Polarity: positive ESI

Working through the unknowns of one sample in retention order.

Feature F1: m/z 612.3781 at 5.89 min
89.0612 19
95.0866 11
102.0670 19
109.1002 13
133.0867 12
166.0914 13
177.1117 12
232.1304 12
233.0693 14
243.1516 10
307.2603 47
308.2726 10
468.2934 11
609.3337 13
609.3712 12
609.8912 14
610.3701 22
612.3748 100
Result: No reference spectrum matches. Formula: undetermined. Low-mass fragments fit 109.1002 C8H13+.

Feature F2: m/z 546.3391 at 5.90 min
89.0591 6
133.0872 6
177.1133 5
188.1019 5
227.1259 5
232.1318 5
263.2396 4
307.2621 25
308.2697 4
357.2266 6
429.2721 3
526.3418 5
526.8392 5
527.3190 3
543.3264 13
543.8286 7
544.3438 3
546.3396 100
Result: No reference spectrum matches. Formula: undetermined. Low-mass fragments fit 89.0591 C4H9O2+.

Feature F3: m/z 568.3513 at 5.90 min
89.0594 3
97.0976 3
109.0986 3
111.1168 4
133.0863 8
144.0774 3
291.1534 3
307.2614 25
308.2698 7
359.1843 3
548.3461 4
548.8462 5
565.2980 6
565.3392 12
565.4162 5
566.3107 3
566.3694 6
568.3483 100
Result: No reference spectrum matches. Formula: undetermined. Low-mass fragments fit 111.1168 C8H15+, 89.0594 C4H9O2+.
